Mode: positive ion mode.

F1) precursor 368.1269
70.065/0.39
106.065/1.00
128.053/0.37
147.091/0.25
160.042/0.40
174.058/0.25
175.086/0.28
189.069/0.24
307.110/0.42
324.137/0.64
Tentatively CC1(C)SC(C(NC(=O)C(N)c2ccccc2)C(=O)O)NC1C(=O)O or a related isomer (C16H21N3O5S, [M+H]+). Likely class: Carboxylic acids and derivatives. Retention 3.3 min.
Peak assignments: 70.065: C4H8N+ | 106.065: C7H8N+ | 128.053: C6H10NS+ | 147.091: C9H11N2+ | 160.042: C6H10NO2S+ | 174.058: C7H12NO2S+ (loss of C9H10N2O3) | 175.086: C10H11N2O+ (loss of C6H11NO4S) | 307.110: C15H19N2O3S+ (loss of CH3NO2) | 324.137: C15H22N3O3S+ (loss of CO2)
Chance of each structure for C16H21N3O5S [M+H]+: CC1(C)SC(C(NC(=O)C(N)c2ccccc2)C(=O)O)NC1C(=O)O: 58% | other: 42%

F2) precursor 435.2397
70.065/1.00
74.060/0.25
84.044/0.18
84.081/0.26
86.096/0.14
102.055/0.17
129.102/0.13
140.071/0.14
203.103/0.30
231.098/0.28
Low-mass fragments fit 140.071 C7H10NO2+, 129.102 C6H13N2O+, 102.055 C4H8NO2+, 86.096 C5H12N+, 84.081 C5H10N+, 84.044 C4H6NO+, 74.060 C3H8NO+, 70.065 C4H8N+. Commonly read as 84.081 (lysine or pipecolate immonium), 84.044 (glutamate or glutamine fragment), 70.065 (proline immonium), though other structures fit. No formula scored well. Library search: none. Retention 3.3 min.

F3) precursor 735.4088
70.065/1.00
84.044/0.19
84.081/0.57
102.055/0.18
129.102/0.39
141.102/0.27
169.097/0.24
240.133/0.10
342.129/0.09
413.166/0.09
Low-mass fragments fit 169.097 C8H13N2O2+, 141.102 C7H13N2O+, 129.102 C6H13N2O+, 102.055 C4H8NO2+, 84.081 C5H10N+, 84.044 C4H6NO+, 70.065 C4H8N+. Commonly read as 84.081 (lysine or pipecolate immonium), 84.044 (glutamate or glutamine fragment), 70.065 (proline immonium), though other structures fit. No formula scored well. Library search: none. Retention 3.3 min.

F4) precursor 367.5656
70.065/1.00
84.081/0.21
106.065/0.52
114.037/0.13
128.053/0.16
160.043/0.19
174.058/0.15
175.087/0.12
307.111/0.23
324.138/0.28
Low-mass fragments fit 106.065 C7H8N+, 84.081 C5H10N+, 70.065 C4H8N+. Commonly read as 84.081 (lysine or pipecolate immonium), 70.065 (proline immonium), though other structures fit. No formula scored well. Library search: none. Retention 3.4 min.

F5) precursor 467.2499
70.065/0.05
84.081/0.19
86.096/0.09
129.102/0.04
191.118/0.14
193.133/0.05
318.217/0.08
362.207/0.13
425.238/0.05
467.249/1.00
Best ion formula, uncertain: C22H35N4O7+. Likely class: Carboxylic acids and derivatives. Retention 3.4 min.
Peak assignments: 70.065: C4H8N+ | 84.081: C5H10N+ | 86.096: C5H12N+ | 129.102: C6H13N2O+ | 191.118: C11H15N2O+ | 193.133: C11H17N2O+ | 318.217: C18H28N3O2+ (loss of C4H7NO5) | 362.207: C19H28N3O4+ (loss of C3H7NO3) | 425.238: C20H33N4O6+ (loss of C2H2O) | 467.249: C22H35N4O7+ precursor
Chance of each structure for C22H34N4O7 [M+H]+: CC(=O)NC(CCCCN=c1ccn(CCCCC(NC(C)=O)C(=O)O)c(C)c1O)C(=O)O: 11% | other: 89%

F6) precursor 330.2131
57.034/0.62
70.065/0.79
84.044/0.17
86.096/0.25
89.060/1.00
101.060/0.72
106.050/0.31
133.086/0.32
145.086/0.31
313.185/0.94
Best ion formula, uncertain: C13H32NO8+. Retention 3.4 min.
Peak assignments: 57.034: C3H5O+ | 89.060: C4H9O2+ | 101.060: C5H9O2+ | 133.086: C6H13O3+ (loss of C7H19NO5) | 145.086: C7H13O3+ (loss of C6H19NO5) | 313.185: C13H29O8+ (loss of NH3)

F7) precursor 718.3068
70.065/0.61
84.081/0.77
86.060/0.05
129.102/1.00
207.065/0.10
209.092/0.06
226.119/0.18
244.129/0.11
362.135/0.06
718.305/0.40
Best ion formula, uncertain: C29H48N7O12S+. Retention 3.4 min.
Peak assignments: 70.065: C4H8N+ | 84.081: C5H10N+ | 86.060: C4H8NO+ | 129.102: C6H13N2O+ | 209.092: C10H13N2O3+ | 226.119: C10H16N3O3+ | 244.129: C10H18N3O4+ | 718.305: C29H48N7O12S+ precursor

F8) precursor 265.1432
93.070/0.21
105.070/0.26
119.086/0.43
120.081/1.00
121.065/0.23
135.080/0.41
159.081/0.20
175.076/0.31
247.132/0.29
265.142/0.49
Losses from the precursor: H2O to 247.132, C6H10O4 to 119.086. Low-mass fragments fit 135.080 C9H11O+, 121.065 C8H9O+, 120.081 C8H10N+, 119.086 C9H11+, 105.070 C8H9+, 93.070 C7H9+. Commonly read as 120.081 (phenylalanine immonium), though other structures fit. No formula scored well. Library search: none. Retention 3.4 min.

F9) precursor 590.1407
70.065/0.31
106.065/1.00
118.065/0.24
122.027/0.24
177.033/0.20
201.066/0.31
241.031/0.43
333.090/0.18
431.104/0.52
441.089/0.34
C22H32N5O8S3+; most likely C22H31N5O8S3 as [M+H]+. No structure assigned. Retention 3.5 min.
Peak assignments: 70.065: C4H8N+ | 106.065: C7H8N+ | 118.065: C8H8N+ | 122.027: C3H8NO2S+ | 431.104: C16H23N4O6S2+ (loss of C6H9NO2S) | 441.089: C17H21N4O6S2+ (loss of C5H11NO2S)
Chance of each structure for C22H31N5O8S3 [M+H]+: CC1(C)SC(C(NC(=O)C(N)c2ccccc2)C(=O)NC(CSSCC(N)C(=O)O)C(=O)O)NC1C(=O)O (in silico): 23% | other: 77%

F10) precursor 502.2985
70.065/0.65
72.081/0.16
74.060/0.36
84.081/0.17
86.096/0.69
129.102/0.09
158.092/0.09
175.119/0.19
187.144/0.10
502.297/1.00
C21H40N7O7+; most likely C21H39N7O7 as [M+H]+. No structure assigned. Likely class: Carboxylic acids and derivatives. Retention 3.5 min.
Peak assignments: 70.065: C4H8N+ | 72.081: C4H10N+ | 74.060: C3H8NO+ | 84.081: C5H10N+ | 86.096: C5H12N+ | 129.102: C6H13N2O+ | 158.092: C6H12N3O2+ | 175.119: C6H15N4O2+ | 187.144: C9H19N2O2+ | 502.297: C21H40N7O7+ precursor

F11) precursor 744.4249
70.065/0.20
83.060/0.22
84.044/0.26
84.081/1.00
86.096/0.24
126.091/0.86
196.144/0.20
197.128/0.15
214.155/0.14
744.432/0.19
Best ion formula, uncertain: C32H58N9O11+. Retention 3.5 min.
Peak assignments: 70.065: C4H8N+ | 83.060: C4H7N2+ | 84.044: C4H6NO+ | 84.081: C5H10N+ | 86.096: C5H12N+ | 126.091: C7H12NO+ | 196.144: C10H18N3O+ | 197.128: C10H17N2O2+ | 214.155: C10H20N3O2+ | 744.432: C32H58N9O11+ precursor

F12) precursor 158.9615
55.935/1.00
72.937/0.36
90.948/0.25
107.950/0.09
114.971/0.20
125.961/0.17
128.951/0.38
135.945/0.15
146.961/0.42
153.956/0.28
Likely inorganic or metal-containing ion. Retention 3.5 min.

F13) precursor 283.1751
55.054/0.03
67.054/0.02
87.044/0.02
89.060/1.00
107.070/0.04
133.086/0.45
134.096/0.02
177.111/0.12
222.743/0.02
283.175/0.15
[M+H]+ of C12H26O7, probably Hexaethylene glycol, OCCOCCOCCOCCOCCOCCO. Likely class: Organooxygen compounds. Retention 3.5 min.
Peak assignments: 89.060: C4H9O2+ (loss of C8H18O5) | 107.070: C4H11O3+ (loss of C8H16O4) | 133.086: C6H13O3+ (loss of C6H14O4) | 177.111: C8H17O4+ (loss of C4H10O3) | 283.175: C12H27O7+ precursor
Chance of each structure for C12H26O7 [M+H]+: Hexaethylene glycol, OCCOCCOCCOCCOCCOCCO: 83% | other: 17%

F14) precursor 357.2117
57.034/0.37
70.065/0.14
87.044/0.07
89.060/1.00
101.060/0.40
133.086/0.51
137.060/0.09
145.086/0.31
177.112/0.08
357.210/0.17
Low-mass fragments fit 145.086 C7H13O3+, 137.060 C8H9O2+, 133.086 C6H13O3+, 101.060 C5H9O2+, 89.060 C4H9O2+, 87.044 C4H7O2+, 70.065 C4H8N+, 57.034 C3H5O+. Commonly read as 133.086 (polyethylene glycol unit), 89.060 (polyethylene glycol unit), though other structures fit. No formula scored well. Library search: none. Retention 3.6 min.

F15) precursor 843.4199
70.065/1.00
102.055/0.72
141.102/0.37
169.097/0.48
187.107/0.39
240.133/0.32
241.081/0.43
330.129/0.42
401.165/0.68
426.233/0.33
Best ion formula, uncertain: C35H59N10O14+. This ion alone may not settle the call. Retention 3.6 min.
Peak assignments: 70.065: C4H8N+ | 102.055: C4H8NO2+ | 141.102: C7H13N2O+ | 169.097: C8H13N2O2+ | 187.107: C8H15N2O3+ | 240.133: C11H18N3O3+ | 241.081: C10H13N2O5+ | 330.129: C13H20N3O7+

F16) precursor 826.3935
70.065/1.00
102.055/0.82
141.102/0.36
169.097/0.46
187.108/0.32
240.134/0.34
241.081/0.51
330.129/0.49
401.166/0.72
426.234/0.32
C35H56N9O14+; most likely C35H55N9O14 as [M+H]+. No structure assigned. Retention 3.6 min.
Peak assignments: 70.065: C4H8N+ | 102.055: C4H8NO2+ | 141.102: C7H13N2O+ | 169.097: C8H13N2O2+ | 187.108: C8H15N2O3+ | 240.134: C11H18N3O3+ | 241.081: C10H13N2O5+
Chance of each structure for C35H55N9O14 [M+H]+: CC(=O)NC(CO)C(=O)NC(CCC(=O)O)C(=O)NC(C)C(=O)NC(C)C(=O)N1CCCC1C(=O)NC(C)C(=O)NC(C)C(=O)N1CCCC1C(=O)NC(C)C(=O)O (in silico): 21% | other: 79%

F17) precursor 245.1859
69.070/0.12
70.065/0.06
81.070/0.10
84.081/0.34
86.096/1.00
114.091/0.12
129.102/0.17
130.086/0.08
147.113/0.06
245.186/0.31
Tentatively Leucylleucine, CC(C)CC(N)C(=O)NC(CC(C)C)C(=O)O or a related isomer (C12H24N2O3, [M+H]+). Likely class: Carboxylic acids and derivatives. Retention 3.6 min.
Peak assignments: 69.070: C5H9+ (loss of C7H16N2O3) | 70.065: C4H8N+ (loss of C8H17NO3) | 81.070: C6H9+ (loss of C6H16N2O3) | 84.081: C5H10N+ (loss of C7H15NO3) | 86.096: C5H12N+ (loss of C7H13NO3) | 114.091: C6H12NO+ (loss of C6H13NO2) | 129.102: C6H13N2O+ (loss of C6H12O2) | 130.086: C6H12NO2+ (loss of C6H13NO) | 147.113: C6H15N2O2+ (loss of C6H10O) | 245.186: C12H25N2O3+ precursor
Chance of each structure for C12H24N2O3 [M+H]+: Leucylleucine, CC(C)CC(N)C(=O)NC(CC(C)C)C(=O)O: 12% | Isoleucylisoleucine, CCC(C)C(N)C(=O)NC(C(=O)O)C(C)CC: 6% | H-Leu-Ile-OH, CCC(C)C(NC(=O)C(N)CC(C)C)C(=O)O: 6% | H-Ile-Leu-OH, CCC(C)C(N)C(=O)NC(CC(C)C)C(=O)O: 3% | other: 73%

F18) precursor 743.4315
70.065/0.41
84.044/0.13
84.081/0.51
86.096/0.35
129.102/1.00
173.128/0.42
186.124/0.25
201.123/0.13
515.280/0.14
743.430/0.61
Low-mass fragments fit 173.128 C8H17N2O2+, 129.102 C6H13N2O+, 86.096 C5H12N+, 84.081 C5H10N+, 84.044 C4H6NO+, 70.065 C4H8N+. Commonly read as 86.096 (leucine or isoleucine immonium), 84.081 (lysine or pipecolate immonium), 70.065 (proline immonium), though other structures fit. Formula candidates: C37H63N2O13+ 0.21. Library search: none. Retention 3.6 min.

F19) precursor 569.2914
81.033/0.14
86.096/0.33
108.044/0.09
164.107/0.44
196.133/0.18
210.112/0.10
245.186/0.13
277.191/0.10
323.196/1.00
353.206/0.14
Losses from the precursor: C12H20O10 to 245.186. Low-mass fragments fit 164.107 C10H14NO+, 108.044 C6H6NO+, 86.096 C5H12N+, 81.033 C5H5O+. Commonly read as 86.096 (leucine or isoleucine immonium), though other structures fit. No formula scored well. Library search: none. Retention 3.6 min.

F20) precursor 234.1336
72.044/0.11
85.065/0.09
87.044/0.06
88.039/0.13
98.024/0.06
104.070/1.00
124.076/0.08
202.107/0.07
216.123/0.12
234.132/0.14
[M+H]+ of C10H19NO5; best candidate, uncertain: Methyl pantothenate, COC(=O)CCNC(=O)C(O)C(C)(C)CO. Likely class: Carboxylic acids and derivatives. Retention 3.6 min.
Peak assignments: 72.044: C3H6NO+ (loss of C7H14O4) | 85.065: C5H9O+ (loss of C5H11NO4) | 87.044: C4H7O2+ (loss of C6H13NO3) | 88.039: C3H6NO2+ (loss of C7H14O3) | 98.024: C4H4NO2+ (loss of C6H16O3) | 104.070: C4H10NO2+ (loss of C6H10O3) | 124.076: C7H10NO+ (loss of C3H10O4) | 202.107: C9H16NO4+ (loss of CH4O) | 216.123: C10H18NO4+ (loss of H2O) | 234.132: C10H20NO5+ precursor
Chance of each structure for C10H19NO5 [M+H]+: Methyl pantothenate, COC(=O)CCNC(=O)C(O)C(C)(C)CO: 64% | other: 36%

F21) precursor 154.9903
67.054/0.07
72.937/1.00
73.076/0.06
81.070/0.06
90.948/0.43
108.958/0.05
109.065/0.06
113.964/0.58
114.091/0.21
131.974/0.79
Likely inorganic or metal-containing ion. Retention 3.6 min.

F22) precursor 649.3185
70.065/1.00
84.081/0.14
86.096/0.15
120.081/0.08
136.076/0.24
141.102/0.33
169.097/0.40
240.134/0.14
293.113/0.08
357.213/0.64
Best ion formula, uncertain: C30H45N6O10+. Retention 3.6 min.
Peak assignments: 70.065: C4H8N+ | 84.081: C5H10N+ | 86.096: C5H12N+ | 120.081: C8H10N+ | 136.076: C8H10NO+ | 141.102: C7H13N2O+ | 169.097: C8H13N2O2+ | 240.134: C11H18N3O3+

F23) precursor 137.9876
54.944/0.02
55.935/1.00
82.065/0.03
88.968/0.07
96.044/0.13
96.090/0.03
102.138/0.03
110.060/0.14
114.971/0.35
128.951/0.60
Likely inorganic or metal-containing ion. Retention 3.7 min.

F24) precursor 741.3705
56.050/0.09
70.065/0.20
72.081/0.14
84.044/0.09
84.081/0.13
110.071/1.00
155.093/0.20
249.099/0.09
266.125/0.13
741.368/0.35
C31H53N10O9S+; most likely C31H52N10O9S as [M+H]+. No structure assigned. Likely class: Carboxylic acids and derivatives. Retention 3.7 min.
Peak assignments: 56.050: C3H6N+ | 70.065: C4H8N+ | 72.081: C4H10N+ | 84.044: C4H6NO+ | 84.081: C5H10N+ | 110.071: C5H8N3+ | 155.093: C6H11N4O+ | 266.125: C11H16N5O3+ | 741.368: C31H53N10O9S+ precursor

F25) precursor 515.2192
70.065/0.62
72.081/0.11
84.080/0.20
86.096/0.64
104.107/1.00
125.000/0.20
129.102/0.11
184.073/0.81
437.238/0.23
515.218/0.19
Low-mass fragments fit 129.102 C6H13N2O+, 104.107 C5H14NO+, 86.096 C5H12N+, 84.080 C5H10N+, 72.081 C4H10N+, 70.065 C4H8N+. Commonly read as 104.107 (choline), 84.080 (lysine or pipecolate immonium), 70.065 (proline immonium), though other structures fit. No formula scored well. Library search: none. Retention 3.7 min.

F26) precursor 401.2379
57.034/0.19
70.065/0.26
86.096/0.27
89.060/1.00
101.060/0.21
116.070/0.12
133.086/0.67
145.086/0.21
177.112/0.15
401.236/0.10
Low-mass fragments fit 145.086 C7H13O3+, 133.086 C6H13O3+, 116.070 C5H10NO2+, 101.060 C5H9O2+, 89.060 C4H9O2+, 86.096 C5H12N+, 70.065 C4H8N+, 57.034 C3H5O+. Commonly read as 133.086 (polyethylene glycol unit), 89.060 (polyethylene glycol unit), 86.096 (leucine or isoleucine immonium), though other structures fit. No formula scored well. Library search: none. Retention 3.7 min.

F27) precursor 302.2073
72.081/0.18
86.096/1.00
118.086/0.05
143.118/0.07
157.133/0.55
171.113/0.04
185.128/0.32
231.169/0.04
Tentatively Ala-Ile-Val, CCC(C)C(NC(=O)C(C)N)C(=O)NC(C(=O)O)C(C)C or a related isomer (C14H27N3O4, [M+H]+). Retention 3.7 min.
Peak assignments: 72.081: C4H10N+ | 86.096: C5H12N+ | 118.086: C5H12NO2+ (loss of C9H16N2O2) | 143.118: C7H15N2O+ (loss of C7H13NO3) | 157.133: C8H17N2O+ (loss of C6H11NO3) | 171.113: C8H15N2O2+ (loss of C6H13NO2) | 185.128: C9H17N2O2+ (loss of C5H11NO2) | 231.169: C11H23N2O3+ (loss of C3H5NO)
Chance of each structure for C14H27N3O4 [M+H]+: Ala-Ile-Val, CCC(C)C(NC(=O)C(C)N)C(=O)NC(C(=O)O)C(C)C: 59% | Ala-Leu-Val, CC(C)CC(NC(=O)C(C)N)C(=O)NC(C(=O)O)C(C)C: 6% | other: 35%

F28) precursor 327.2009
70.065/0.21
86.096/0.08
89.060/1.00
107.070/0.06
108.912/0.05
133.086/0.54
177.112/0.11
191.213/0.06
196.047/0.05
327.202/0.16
Low-mass fragments fit 133.086 C6H13O3+, 107.070 C4H11O3+, 89.060 C4H9O2+, 86.096 C5H12N+, 70.065 C4H8N+. Commonly read as 133.086 (polyethylene glycol unit), 89.060 (polyethylene glycol unit), 70.065 (proline immonium), though other structures fit. Formula candidates: C15H27N4O4+ 0.08. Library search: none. Retention 3.7 min.

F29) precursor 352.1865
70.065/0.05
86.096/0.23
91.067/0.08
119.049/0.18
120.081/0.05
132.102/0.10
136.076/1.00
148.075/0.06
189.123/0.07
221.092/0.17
Tentatively Tyr-Gly-Leu, CC(C)CC(NC(=O)CNC(=O)C(N)Cc1ccc(O)cc1)C(=O)O or a related isomer (C17H25N3O5, [M+H]+). Retention 3.8 min.
Peak assignments: 70.065: C4H8N+ | 86.096: C5H12N+ | 119.049: C8H7O+ | 120.081: C8H10N+ | 132.102: C6H14NO2+ | 136.076: C8H10NO+ | 148.075: C9H10NO+ | 189.123: C8H17N2O3+ (loss of C9H9NO2) | 221.092: C11H13N2O3+ (loss of C6H13NO2)
Chance of each structure for C17H25N3O5 [M+H]+: Tyr-Gly-Leu, CC(C)CC(NC(=O)CNC(=O)C(N)Cc1ccc(O)cc1)C(=O)O: 24% | Tyr-Gly-Ile, CCC(C)C(NC(=O)CNC(=O)C(N)Cc1ccc(O)cc1)C(=O)O: 7% | other: 69%

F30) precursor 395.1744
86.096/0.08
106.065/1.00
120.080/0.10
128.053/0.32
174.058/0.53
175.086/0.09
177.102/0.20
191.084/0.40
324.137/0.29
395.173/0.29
C18H27N4O4S+; most likely C18H26N4O4S as [M+H]+. No structure assigned. Likely class: Carboxylic acids and derivatives. Retention 3.8 min.
Peak assignments: 86.096: C5H12N+ | 106.065: C7H8N+ | 120.080: C8H10N+ | 128.053: C6H10NS+ | 174.058: C7H12NO2S+ | 175.086: C10H11N2O+ | 177.102: C10H13N2O+ | 324.137: C15H22N3O3S+ (loss of C3H5NO) | 395.173: C18H27N4O4S+ precursor
Chance of each structure for C18H26N4O4S [M+H]+: CC(N)C(=O)NC(C(=O)NCC1NC(C(=O)O)C(C)(C)S1)c1ccccc1 (in silico): 19% | other: 81%

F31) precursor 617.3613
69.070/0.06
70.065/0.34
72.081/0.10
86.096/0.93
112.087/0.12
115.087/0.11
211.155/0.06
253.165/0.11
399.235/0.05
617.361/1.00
C26H49N8O9+; most likely C26H48N8O9 as [M+H]+. No structure assigned. Likely class: Carboxylic acids and derivatives. Retention 3.8 min.
Peak assignments: 69.070: C5H9+ | 70.065: C4H8N+ | 72.081: C4H10N+ | 86.096: C5H12N+ | 112.087: C5H10N3+ | 115.087: C5H11N2O+ | 211.155: C10H19N4O+ | 253.165: C12H21N4O2+ | 399.235: C17H31N6O5+ | 617.361: C26H49N8O9+ precursor

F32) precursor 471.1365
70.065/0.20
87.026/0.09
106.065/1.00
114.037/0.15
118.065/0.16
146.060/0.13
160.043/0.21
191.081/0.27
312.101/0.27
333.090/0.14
C19H27N4O6S2+; most likely C19H26N4O6S2 as [M+H]+. No structure assigned. Retention 3.8 min.
Peak assignments: 70.065: C4H8N+ | 87.026: C4H7S+ | 106.065: C7H8N+ | 114.037: C5H8NS+ | 118.065: C8H8N+ | 146.060: C9H8NO+ | 160.043: C6H10NO2S+ | 191.081: C10H11N2O2+ | 312.101: C13H18N3O4S+ (loss of C6H9NO2S)
Chance of each structure for C19H26N4O6S2 [M+H]+: CC1(C)SC(C(NC(=O)C(N)c2ccccc2)C(=O)NC(CS)C(=O)O)NC1C(=O)O (in silico): 19% | other: 81%

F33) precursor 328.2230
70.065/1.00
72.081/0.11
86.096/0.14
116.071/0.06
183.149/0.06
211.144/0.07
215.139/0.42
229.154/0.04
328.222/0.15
Tentatively CCC(C)C(NC(=O)C1CCCN1C(=O)C(N)C(C)C)C(=O)O or a related isomer (C16H29N3O4, [M+H]+). Retention 3.8 min.
Peak assignments: 70.065: C4H8N+ | 72.081: C4H10N+ | 86.096: C5H12N+ | 116.071: C5H10NO2+ | 183.149: C10H19N2O+ (loss of C6H11NO3) | 211.144: C11H19N2O2+ (loss of C5H11NO2) | 215.139: C10H19N2O3+ (loss of C6H11NO) | 328.222: C16H30N3O4+ precursor
Chance of each structure for C16H29N3O4 [M+H]+: Ile-Pro-Val, CCC(C)C(N)C(=O)N1CCCC1C(=O)NC(C(=O)O)C(C)C: 28% | Leu-Pro-Val, CC(C)CC(N)C(=O)N1CCCC1C(=O)NC(C(=O)O)C(C)C: 10% | CCC(C)C(NC(=O)C1CCCN1C(=O)C(N)C(C)C)C(=O)O: 3% | other: 59%

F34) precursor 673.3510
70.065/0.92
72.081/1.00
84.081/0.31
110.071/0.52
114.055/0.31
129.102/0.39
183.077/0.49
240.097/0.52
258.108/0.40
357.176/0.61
Best ion formula, uncertain: C28H49N8O11+. Retention 3.8 min.
Peak assignments: 70.065: C4H8N+ | 72.081: C4H10N+ | 84.081: C5H10N+ | 110.071: C5H8N3+ | 114.055: C5H8NO2+ | 129.102: C6H13N2O+ | 183.077: C8H11N2O3+ | 240.097: C10H14N3O4+ | 258.108: C10H16N3O5+

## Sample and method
Sample origin: Mus musculus
MS platform: Q Exactive
Extract: 70% methanol
Material: ileum
Project: BAAT knockout mouse metabolome
Repository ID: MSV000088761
